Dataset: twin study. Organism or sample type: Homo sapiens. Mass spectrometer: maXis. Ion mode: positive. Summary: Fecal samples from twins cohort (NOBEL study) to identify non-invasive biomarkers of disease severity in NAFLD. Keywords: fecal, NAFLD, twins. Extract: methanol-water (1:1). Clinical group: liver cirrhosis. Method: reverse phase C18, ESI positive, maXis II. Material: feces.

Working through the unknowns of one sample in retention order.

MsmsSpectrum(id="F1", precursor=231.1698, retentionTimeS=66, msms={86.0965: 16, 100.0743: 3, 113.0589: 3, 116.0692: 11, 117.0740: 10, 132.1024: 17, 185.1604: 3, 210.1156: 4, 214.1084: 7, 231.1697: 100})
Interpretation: Ion C11H23N2O3+, likely [M+H]+ of C11H22N2O3; structure open.

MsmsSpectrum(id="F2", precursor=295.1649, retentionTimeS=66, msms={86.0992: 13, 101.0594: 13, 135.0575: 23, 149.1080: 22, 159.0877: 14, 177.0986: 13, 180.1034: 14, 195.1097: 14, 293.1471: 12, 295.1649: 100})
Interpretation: The ion is C15H23N2O4+. This scan alone may not settle the call.

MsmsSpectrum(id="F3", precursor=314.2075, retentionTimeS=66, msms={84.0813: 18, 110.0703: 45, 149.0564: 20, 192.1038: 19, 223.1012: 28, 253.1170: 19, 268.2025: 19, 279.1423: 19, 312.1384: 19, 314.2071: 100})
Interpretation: Ion formula probably C15H28N3O4+. This scan alone may not settle the call. Some main peaks are unassigned, so the spectrum may be mixed.

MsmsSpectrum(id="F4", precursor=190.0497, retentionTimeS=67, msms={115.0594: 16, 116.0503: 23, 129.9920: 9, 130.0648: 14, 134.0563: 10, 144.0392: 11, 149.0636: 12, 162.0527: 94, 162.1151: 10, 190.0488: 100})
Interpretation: Ion C10H8NO3+, likely [M+H]+ of C10H7NO3; structure open.

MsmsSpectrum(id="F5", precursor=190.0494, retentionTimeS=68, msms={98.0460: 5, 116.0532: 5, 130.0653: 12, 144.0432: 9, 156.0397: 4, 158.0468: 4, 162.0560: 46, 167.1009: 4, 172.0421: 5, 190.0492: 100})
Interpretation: Ion C10H8NO3+, likely [M+H]+ of C10H7NO3; structure open.

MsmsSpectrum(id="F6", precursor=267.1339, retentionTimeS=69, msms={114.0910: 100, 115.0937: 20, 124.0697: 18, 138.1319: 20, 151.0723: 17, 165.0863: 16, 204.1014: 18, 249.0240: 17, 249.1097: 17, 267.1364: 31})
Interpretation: Ion formula probably C13H19N2O4+. This scan alone may not settle the call.

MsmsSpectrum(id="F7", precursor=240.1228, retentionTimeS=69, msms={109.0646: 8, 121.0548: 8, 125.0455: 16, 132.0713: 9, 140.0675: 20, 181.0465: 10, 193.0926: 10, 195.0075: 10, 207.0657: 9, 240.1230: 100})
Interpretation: Ion formula probably C12H18NO4+. This ion alone may not settle the call.

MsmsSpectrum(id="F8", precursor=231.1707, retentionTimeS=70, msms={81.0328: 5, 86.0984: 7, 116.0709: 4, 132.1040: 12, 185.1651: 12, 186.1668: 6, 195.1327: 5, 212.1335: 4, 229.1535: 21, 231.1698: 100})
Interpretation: The ion is C11H23N2O3+. This scan alone may not settle the call.

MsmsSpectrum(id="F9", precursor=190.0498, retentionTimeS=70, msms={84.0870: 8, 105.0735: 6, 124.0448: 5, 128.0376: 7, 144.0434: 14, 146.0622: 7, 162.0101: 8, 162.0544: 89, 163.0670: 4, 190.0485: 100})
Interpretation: [M+H]+ of C10H7NO3; best candidate, uncertain: Kynurenic acid, O=C(O)c1cc(=O)c2ccccc2[nH]1. This scan alone may not settle the call. Estimated probability 0.60.
Peak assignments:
190.0485: C10H8NO3+ (precursor)
162.0544: C9H8NO2+ (CO lost)
144.0434: C9H6NO+ (CH2O2 lost)
Chance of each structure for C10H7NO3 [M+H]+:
Kynurenic acid, O=C(O)c1cc(=O)c2ccccc2[nH]1, p=60%
8-hydroxy-2-quinolinecarboxylic acid, O=C(O)c1ccc2cccc(O)c2n1, p=4%
something else, p=36%

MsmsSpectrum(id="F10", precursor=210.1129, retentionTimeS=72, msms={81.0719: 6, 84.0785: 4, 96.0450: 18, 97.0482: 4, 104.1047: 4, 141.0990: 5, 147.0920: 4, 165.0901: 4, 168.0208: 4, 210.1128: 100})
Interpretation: Ion formula probably C11H16NO3+. This scan alone may not settle the call.

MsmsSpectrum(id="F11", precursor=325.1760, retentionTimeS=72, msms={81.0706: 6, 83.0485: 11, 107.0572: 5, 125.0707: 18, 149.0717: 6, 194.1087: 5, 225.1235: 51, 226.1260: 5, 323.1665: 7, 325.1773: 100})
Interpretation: Low-mass fragments fit 125.0707 C6H9N2O+.

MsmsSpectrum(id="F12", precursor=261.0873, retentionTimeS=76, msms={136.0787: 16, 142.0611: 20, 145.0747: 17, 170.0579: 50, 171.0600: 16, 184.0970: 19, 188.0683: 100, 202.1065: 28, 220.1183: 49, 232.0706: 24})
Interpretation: Ion formula probably C13H13N2O4+. This scan alone may not settle the call. Some main peaks are unassigned, so the spectrum may be mixed.

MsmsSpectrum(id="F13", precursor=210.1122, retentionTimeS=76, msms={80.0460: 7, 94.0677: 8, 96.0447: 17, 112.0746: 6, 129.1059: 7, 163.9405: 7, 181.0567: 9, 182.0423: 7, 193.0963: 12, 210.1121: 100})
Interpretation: Ion C11H16NO3+, likely [M+H]+ of C11H15NO3; structure open.

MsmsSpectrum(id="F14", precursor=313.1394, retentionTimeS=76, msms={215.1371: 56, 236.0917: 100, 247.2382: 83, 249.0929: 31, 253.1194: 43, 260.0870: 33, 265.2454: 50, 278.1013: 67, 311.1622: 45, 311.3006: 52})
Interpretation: Losses from the precursor: H2O + NH3 to 278.1013, C2H4O2 to 253.1194.

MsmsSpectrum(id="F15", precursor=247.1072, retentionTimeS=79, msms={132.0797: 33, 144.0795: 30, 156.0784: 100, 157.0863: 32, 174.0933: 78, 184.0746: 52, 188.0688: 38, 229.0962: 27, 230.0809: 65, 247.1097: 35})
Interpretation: Losses from the precursor: NH3 to 230.0809, H2O to 229.0962.

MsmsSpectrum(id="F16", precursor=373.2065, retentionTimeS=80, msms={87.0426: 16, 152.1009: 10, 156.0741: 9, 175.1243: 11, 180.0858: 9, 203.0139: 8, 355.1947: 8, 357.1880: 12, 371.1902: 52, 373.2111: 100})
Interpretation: Unassigned.

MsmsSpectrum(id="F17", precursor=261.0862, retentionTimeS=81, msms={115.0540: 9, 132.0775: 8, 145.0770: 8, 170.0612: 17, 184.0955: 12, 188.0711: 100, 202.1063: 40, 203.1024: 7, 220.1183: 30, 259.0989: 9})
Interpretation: Ion formula probably C13H13N2O4+. Estimated probability 0.56.
Peak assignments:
188.0711: C11H10NO2+ (C2H3NO2 lost)
115.0540: C9H7+ (C4H6N2O4 lost)
Chance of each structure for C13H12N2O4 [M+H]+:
O=C(O)C1Cc2c([nH]c3ccccc23)C(C(=O)O)N1, p=42%
something else, p=58%

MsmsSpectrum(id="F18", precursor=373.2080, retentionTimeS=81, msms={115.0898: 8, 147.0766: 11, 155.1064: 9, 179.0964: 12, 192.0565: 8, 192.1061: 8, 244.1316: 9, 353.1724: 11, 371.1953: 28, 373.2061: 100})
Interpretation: Low-mass fragments fit 155.1064 C9H15O2+, 147.0766 C5H11N2O3+.

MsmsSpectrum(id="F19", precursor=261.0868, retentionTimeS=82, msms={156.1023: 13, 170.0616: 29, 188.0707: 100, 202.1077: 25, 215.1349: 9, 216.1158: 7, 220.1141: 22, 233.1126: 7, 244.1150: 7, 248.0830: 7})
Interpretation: [M+H]+ of C13H12N2O4; best candidate, uncertain: O=C(O)C1Cc2c([nH]c3ccccc23)C(C(=O)O)N1. This scan alone may not settle the call. Estimated probability 0.61.
Peak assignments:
188.0707: C11H10NO2+ (C2H3NO2 lost)
Chance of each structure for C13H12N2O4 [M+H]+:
O=C(O)C1Cc2c([nH]c3ccccc23)C(C(=O)O)N1, p=61%
something else, p=39%

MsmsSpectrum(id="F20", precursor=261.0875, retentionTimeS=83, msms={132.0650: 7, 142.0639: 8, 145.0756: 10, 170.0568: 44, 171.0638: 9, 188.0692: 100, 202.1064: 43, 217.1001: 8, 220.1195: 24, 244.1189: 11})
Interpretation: Ion formula probably C13H13N2O4+. This scan alone may not settle the call. Estimated probability 0.68.
Peak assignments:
188.0692: C11H10NO2+ (C2H3NO2 lost)
170.0568: C8H10O4+•
145.0756: C9H9N2+ (C4H4O4 lost)
142.0639: C10H8N+ (C3H5NO4 lost)
Chance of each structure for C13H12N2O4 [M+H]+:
O=C(O)C1Cc2c([nH]c3ccccc23)C(C(=O)O)N1, p=12%
something else, p=88%

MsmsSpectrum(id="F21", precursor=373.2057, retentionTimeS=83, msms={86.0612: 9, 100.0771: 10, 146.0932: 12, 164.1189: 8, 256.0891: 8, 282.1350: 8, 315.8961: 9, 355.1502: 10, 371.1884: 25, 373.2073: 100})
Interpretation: Not annotated.

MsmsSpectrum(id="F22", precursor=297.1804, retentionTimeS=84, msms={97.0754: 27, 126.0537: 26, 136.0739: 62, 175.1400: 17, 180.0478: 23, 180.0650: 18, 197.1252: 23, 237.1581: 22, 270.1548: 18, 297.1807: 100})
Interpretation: Ion formula probably C15H25N2O4+. The call may need more than this one scan.

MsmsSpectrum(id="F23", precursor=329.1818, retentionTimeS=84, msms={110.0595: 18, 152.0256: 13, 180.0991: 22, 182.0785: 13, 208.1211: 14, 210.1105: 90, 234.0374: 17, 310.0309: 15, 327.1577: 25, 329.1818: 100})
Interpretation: Low-mass fragments fit 110.0595 C6H8NO+.

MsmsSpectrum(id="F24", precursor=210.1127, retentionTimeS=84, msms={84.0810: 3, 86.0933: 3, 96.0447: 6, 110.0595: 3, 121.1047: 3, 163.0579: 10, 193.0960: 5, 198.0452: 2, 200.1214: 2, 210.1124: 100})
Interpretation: Ion formula probably C11H16NO3+. This scan alone may not settle the call.

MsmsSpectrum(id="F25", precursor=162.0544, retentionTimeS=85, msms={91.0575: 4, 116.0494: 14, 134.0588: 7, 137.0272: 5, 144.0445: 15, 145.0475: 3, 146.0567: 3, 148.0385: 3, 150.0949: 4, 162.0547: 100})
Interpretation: Likely 2,4-Quinolinediol, Oc1cc(O)c2ccccc2n1 (C9H7NO2, [M+H]+). This scan alone may not settle the call. Estimated probability 0.73.
Peak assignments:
162.0547: C9H8NO2+ (precursor)
148.0385: C8H6NO2+ (CH2 lost)
144.0445: C9H6NO+ (H2O lost)
134.0588: C8H8NO+ (CO lost)
116.0494: C8H6N+ (CH2O2 lost)
Chance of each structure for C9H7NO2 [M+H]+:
2,4-Quinolinediol, Oc1cc(O)c2ccccc2n1, p=73%
something else, p=27%

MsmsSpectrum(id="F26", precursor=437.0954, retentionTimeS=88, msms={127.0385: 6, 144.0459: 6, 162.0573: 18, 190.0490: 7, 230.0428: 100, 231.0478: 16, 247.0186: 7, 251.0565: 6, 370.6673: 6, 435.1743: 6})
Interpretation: Ion formula probably C20H18N2NaO8+. This scan alone may not settle the call. Estimated probability 0.76.
Peak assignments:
247.0186: C7H7N2O8+ (C13H11Na lost)
230.0428: C10H9NNaO4+
190.0490: C10H8NO3+
127.0385: C6H7O3+

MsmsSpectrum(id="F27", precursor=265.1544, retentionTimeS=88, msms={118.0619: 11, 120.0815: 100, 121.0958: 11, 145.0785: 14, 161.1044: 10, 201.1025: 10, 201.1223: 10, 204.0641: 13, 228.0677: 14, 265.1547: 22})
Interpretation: Ion C14H21N2O3+, likely [M+H]+ of C14H20N2O3; structure open. This scan alone may not settle the call. Estimated probability 0.76.
Peak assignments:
265.1547: C14H21N2O3+ (precursor)
201.1223: C9H17N2O3+ (C5H4 lost)
201.1025: C12H13N2O+ (C2H8O2 lost)
120.0815: C8H10N+ (C6H11NO3 lost)

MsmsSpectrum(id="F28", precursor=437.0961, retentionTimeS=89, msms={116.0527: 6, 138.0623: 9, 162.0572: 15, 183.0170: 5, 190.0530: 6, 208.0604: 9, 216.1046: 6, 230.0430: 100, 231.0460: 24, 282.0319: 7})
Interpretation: Ion formula probably C20H18N2NaO8+. This scan alone may not settle the call.

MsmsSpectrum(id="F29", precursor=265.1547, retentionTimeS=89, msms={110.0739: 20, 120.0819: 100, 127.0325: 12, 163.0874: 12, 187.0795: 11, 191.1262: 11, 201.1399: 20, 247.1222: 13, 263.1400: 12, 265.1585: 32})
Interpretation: The ion is C14H21N2O3+. This scan alone may not settle the call.

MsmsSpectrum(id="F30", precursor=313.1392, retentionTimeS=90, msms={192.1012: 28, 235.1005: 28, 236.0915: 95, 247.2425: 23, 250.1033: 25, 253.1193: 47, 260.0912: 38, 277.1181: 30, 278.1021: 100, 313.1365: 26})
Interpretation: Ion formula probably C14H21N2O6+. This scan alone may not settle the call. Estimated probability 0.79.
Peak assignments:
278.1021: C14H16NO5+ (H2O + NH3 lost)
277.1181: C14H17N2O4+ (2 H2O lost)
260.0912: C14H14NO4+ (2 H2O + NH3 lost)
236.0915: C12H14NO4+ (C2H7NO2 lost)
192.1012: C11H14NO2+ (C3H7NO4 lost)
